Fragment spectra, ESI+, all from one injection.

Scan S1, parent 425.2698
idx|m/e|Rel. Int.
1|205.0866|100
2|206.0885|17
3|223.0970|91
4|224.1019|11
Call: Tentative formulas, best first: C27H37O4+, score 0.68. The first would be C27H36O4 as [M+H]+. Under C27H37O4+: fragment formulas: 223.0970 C12H15O4+, 205.0866 C12H13O3+. RT 8.4 min.

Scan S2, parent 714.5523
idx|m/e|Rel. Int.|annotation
1|233.2253|6|
2|245.2261|5|C18H29+
3|250.2540|11|C17H32N+
4|262.2541|100|C18H32N+
5|263.2556|17|
6|272.2596|6|C16H34NO2+
7|280.2668|18|
8|504.4742|6|
9|516.4772|17|C34H62NO2+
10|517.4843|9|C31H65O5+
11|534.4879|14|C34H64NO3+
12|535.4936|7|
13|573.4888|7|C37H65O4+
14|575.5045|73|C37H67O4+
15|576.5063|25|
16|577.5163|7|
17|696.5390|7|
18|711.4323|9|
19|712.4269|5|
Call: Tentatively the lipid HexCer 34:2;O3 (C40H75NO9, [M+H]+). Confidence 0.53. RT 10.0 min.

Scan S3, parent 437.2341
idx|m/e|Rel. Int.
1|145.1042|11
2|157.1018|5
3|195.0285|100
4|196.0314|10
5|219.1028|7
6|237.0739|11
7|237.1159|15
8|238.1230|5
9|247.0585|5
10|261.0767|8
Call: Tentative formulas, best first: C22H38NaO5S+, score 0.20. RT 8.8 min.

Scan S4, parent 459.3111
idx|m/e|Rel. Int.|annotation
1|219.1024|47|C13H15O3+
2|220.1059|8|
3|237.1128|100|C13H17O4+
4|238.1155|17|
Call: Ion formula probably C28H43O5+. Confidence 0.82. RT 7.9 min.

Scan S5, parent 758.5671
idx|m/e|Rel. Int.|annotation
1|184.0737|100|C5H15NO4P+
2|185.0775|7|
3|756.5588|5|
4|758.5660|6|C42H81NO8P+ (precursor)
Call: Tentatively the lipid PC 34:2 (C42H80NO8P, [M+H]+). Confidence 0.54. RT 9.9 min.

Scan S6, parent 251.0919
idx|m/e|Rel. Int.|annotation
1|167.0356|5|
2|193.0144|52|C9H5O5+
3|194.0129|6|
4|195.0293|100|C9H7O5+
5|196.0313|6|
6|207.0303|6|C10H7O5+
7|211.0233|13|
Call: C13H15O5+; most likely C13H14O5 as [M+H]+. No structure assigned. Confidence 0.73. RT 8.3 min.
Ranked candidates for C13H14O5 [M+H]+: CC(C)=CCc1c(O)c(C=O)c(O)c(C=O)c1O (in silico) (0.11) | not listed (0.89)

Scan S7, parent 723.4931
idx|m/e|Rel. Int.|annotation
1|95.0853|4|C7H11+
2|109.1003|5|
3|123.1179|5|C9H15+
4|135.1170|6|C10H15+
5|148.9972|83|C2H7NaO4P+
6|167.0089|7|C2H9NaO5P+
7|175.1470|4|
8|183.0427|7|
9|263.2384|10|C18H31O+
10|337.2748|12|C21H37O3+
11|443.2549|5|C21H41NaO6P+
12|467.2583|4|
13|575.5026|23|
14|576.5031|11|
15|577.5120|5|
16|595.4712|13|
17|596.4827|5|
18|597.4852|48|
19|598.4915|20|
20|599.5038|100|C37H68NaO4+
21|600.5057|33|
22|601.5137|12|
23|721.4778|12|
24|723.4925|61|C39H73NaO8P+ (precursor)
Call: [M+Na]+ of C39H73O8P; a weak lead is 1-palmitoyl-2-linoleoyl-glycero-3-phosphoethanol, CCCCCC=CCC=CCCCCCCCC(=O)OC(COC(=O)CCCCCCCCCCCCCCC)COP(=O)(O)OCC or something close to it. Confidence 0.50. RT 9.9 min.

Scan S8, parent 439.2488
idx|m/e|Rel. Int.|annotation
1|145.1034|4|
2|147.1167|6|C11H15+
3|161.1329|11|C12H17+
4|193.0145|5|C9H5O5+
5|195.0292|100|C9H7O5+
6|196.0308|10|
7|219.1034|21|
8|237.0773|18|C12H13O5+
9|237.1125|36|C13H17O4+
10|238.0782|5|
Call: Ion formula probably C27H35O5+. Confidence 0.85. RT 9.0 min.

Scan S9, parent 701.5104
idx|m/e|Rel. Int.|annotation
1|95.0874|5|
2|109.1012|4|C8H13+
3|183.0422|8|C5H12O5P+
4|239.2387|5|
5|263.2386|7|C18H31O+
6|313.2734|7|C19H37O3+
7|337.2729|6|
8|573.4806|5|
9|575.5039|100|C37H67O4+
10|576.5066|42|
11|577.5140|10|
Call: C39H74O8P+; most likely C39H73O8P as [M+H]+. No structure assigned. Likely class: Glycerophospholipids. Confidence 0.99. RT 9.2 min.
Ranked candidates for C39H73O8P [M+H]+: 1-palmitoyl-2-linoleoyl-glycero-3-phosphoethanol, CCCCCC=CCC=CCCCCCCCC(=O)OC(COC(=O)CCCCCCCCCCCCCCC)COP(=O)(O)OCC (0.30) | CCCCCC=CCC=CCCCCCCCC(=O)OCC(COP(=O)(O)OCC)OC(=O)CCCCCCCCCCCCCCC (0.13) | CCCCCC=CCC=CCCCCCCCC(=O)OC(COC(=O)C(C)CCCCCCCCCCCCC)COP(=O)(O)OCC (0.03) | not listed (0.54)

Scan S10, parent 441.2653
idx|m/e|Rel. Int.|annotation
1|135.1164|4|C10H15+
2|161.1335|7|C12H17+
3|181.0505|6|C9H9O4+
4|195.0294|100|C9H7O5+
5|196.0313|11|
6|219.1007|17|
7|237.0775|19|
8|237.1126|33|C13H17O4+
9|238.1175|5|
10|438.5053|12|
11|439.5101|6|
Call: C27H37O5+; most likely C27H36O5 as [M+H]+. No structure assigned. Confidence 0.87. RT 9.1 min.
Ranked candidates: CC(C)CC1c2c(O)c(C=O)c(O)c(C=O)c2OC23CCC1(C)C2C1C(CC3C)C1(C)C as [M+H]+ (0.17) | CCCC1c2c(O)c(C=O)c(O)c(C=O)c2OC2(C)CCC3C(C=C(C)CCC12)C3(C)C as [M+H]+ (0.16) | CC(C)CC(c1c(O)c(C=O)c(O)c(C=O)c1O)C1CCC(C)(O)C2C1CCC1C2C1(C)C as [M+H-H2O]+ (0.06) | C=C1CCC2C(C3C1CCC3(C)Cc1c(O)c(C=O)c(O)c(C(=O)CCC)c1O)C2(C)C as [M+H]+ (0.03) | not listed (0.58)

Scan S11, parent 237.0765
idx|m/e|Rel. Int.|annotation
1|167.0336|5|C8H7O4+
2|193.0132|49|C9H5O5+
3|194.0168|5|
4|195.0295|100|C9H7O5+
5|196.0318|6|
6|209.0070|4|
7|211.0246|19|
Call: Ion formula probably C12H13O5+. Confidence 0.73. RT 8.0 min.
Ranked candidates for C12H12O5 [M+H]+: Cc1c(O)c(C=O)c2c(c1O)C(=O)CC(C)O2 (in silico) (0.07) | CC=CC(=O)c1c(O)c(C)c(O)c(C=O)c1O (in silico) (0.06) | not listed (0.87)

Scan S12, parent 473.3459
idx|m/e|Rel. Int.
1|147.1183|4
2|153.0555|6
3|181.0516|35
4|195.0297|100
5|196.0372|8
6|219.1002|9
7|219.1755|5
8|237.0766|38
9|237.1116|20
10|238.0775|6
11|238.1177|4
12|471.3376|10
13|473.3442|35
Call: Ion formula probably C24H50NaO7+. Another ion of the same compound would help confirm this. RT 7.8 min.

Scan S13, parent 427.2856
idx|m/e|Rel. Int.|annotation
1|149.1326|5|C11H17+
2|205.0868|61|C12H13O3+
3|206.0909|7|
4|223.0970|100|C12H15O4+
5|224.1001|16|
Call: Ion formula probably C27H39O4+. Confidence 0.72. RT 8.6 min.

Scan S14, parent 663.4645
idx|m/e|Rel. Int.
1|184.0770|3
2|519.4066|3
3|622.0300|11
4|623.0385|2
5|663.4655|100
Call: Ion formula probably C33H68NaO11+. Another ion of the same compound would help confirm this. RT 8.1 min.

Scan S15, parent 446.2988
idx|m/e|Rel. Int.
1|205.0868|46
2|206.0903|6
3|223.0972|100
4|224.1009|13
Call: No annotation. RT 8.0 min.

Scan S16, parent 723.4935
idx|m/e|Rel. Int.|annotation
1|148.9980|100|C2H7NaO4P+
2|167.0078|10|C2H9NaO5P+
3|263.2383|7|C18H31O+
4|337.2752|6|C21H37O3+
5|365.1055|5|
6|443.2539|6|C21H41NaO6P+
7|461.2643|5|C21H43NaO7P+
8|467.2541|15|C23H41NaO6P+
9|468.2564|6|
10|575.5030|36|
11|576.5056|22|
12|577.5056|4|
13|595.4700|9|
14|596.4750|4|
15|597.4858|76|
16|598.4899|32|
17|599.5001|49|C37H68NaO4+
18|600.5067|16|
19|601.5205|6|C37H70NaO4+
20|721.4766|16|
21|723.4922|88|C39H73NaO8P+ (precursor)
Call: [M+Na]+ of C39H73O8P; a weak lead is CCCCCC=CCC=CCCCCCCCC(=O)OCC(COP(=O)(O)OCC)OC(=O)CCCCCCCCCCCCCCC or something close to it. Likely class: Glycerophospholipids. Confidence 0.53. RT 10.9 min.
Ranked candidates for C39H73O8P [M+Na]+: 1-palmitoyl-2-linoleoyl-glycero-3-phosphoethanol, CCCCCC=CCC=CCCCCCCCC(=O)OC(COC(=O)CCCCCCCCCCCCCCC)COP(=O)(O)OCC (0.30) | CCCCCC=CCC=CCCCCCCCC(=O)OCC(COP(=O)(O)OCC)OC(=O)CCCCCCCCCCCCCCC (0.20) | CCCCCC=CCC=CCCCCCCCC(=O)OC(COC(=O)C(C)CCCCCCCCCCCCC)COP(=O)(O)OCC (0.04) | not listed (0.46)

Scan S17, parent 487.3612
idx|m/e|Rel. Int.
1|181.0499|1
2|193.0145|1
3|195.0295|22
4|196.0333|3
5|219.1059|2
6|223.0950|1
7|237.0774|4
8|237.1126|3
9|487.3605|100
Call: Ion formula probably C25H52NaO7+. Another ion of the same compound would help confirm this. RT 8.2 min.

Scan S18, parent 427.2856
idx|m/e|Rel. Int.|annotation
1|205.0868|73|C12H13O3+
2|206.0888|8|
3|223.0972|100|C12H15O4+
4|224.1016|12|
Call: Ion formula probably C27H39O4+. Confidence 0.72. RT 9.5 min.

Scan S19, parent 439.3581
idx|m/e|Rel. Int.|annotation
1|95.0864|11|C7H11+
2|107.0875|11|
3|109.1023|11|C8H13+
4|119.0855|20|C9H11+
5|121.0999|24|
6|133.1016|18|C10H13+
7|135.1168|15|C10H15+
8|147.1181|22|C11H15+
9|149.1316|22|
10|153.0949|8|
11|161.1321|23|C12H17+
12|163.1517|15|
13|175.1479|11|C13H19+
14|189.1645|38|C14H21+
15|191.1799|43|C14H23+
16|192.1830|8|
17|195.0284|100|
18|196.0344|8|
19|201.1625|11|
20|203.1798|86|C15H23+
21|204.1832|18|
22|205.1949|21|C15H25+
23|215.1802|9|C16H23+
24|219.1013|13|
25|237.0756|30|
26|237.1137|20|
27|249.1860|9|C16H25O2+
28|439.3587|9|C30H47O2+ (precursor)
Call: Composition C30H47O2+; not identified further. Likely class: Prenol lipids. Confidence 1.00. RT 8.4 min.
Ranked candidates: Oleanolic acid, CC1(C)CCC2(C(=O)O)CCC3(C)C(=CCC4C5(C)CCC(O)C(C)(C)C5CCC43C)C2C1 as [M+H-H2O]+ (0.10) | Ursolic acid (Malol), CC1CC(C(=O)O)C2CCC3(C)C(=CCC4C5(C)CCC(O)C(C)(C)C5CCC43C)C2C1C as [M+H-H2O]+ (0.09) | CC1(C)CCC2(C(=O)O)CCC3(C)C(=CCC4C5(C)CC=CC(C)(C)C5CCC43C)C2C1 as [M+H]+ (0.04) | CC1CCC2(C(=O)O)CCC3(C)C(=CCC4C5(C)CC=CC(C)(C)C5CCC43C)C2C1C as [M+H]+ (0.03) | not listed (0.74)

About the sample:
Source given for the study: food metagenome
MS platform: maXis
Preparation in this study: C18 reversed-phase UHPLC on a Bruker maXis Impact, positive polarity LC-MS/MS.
Material: strawberry guava
Setting: food
Method: maXis Impact C18 RP-UHPLC positive mode
Dataset: GFOP CMI workshop test data
Tags: CMI workshop
Repository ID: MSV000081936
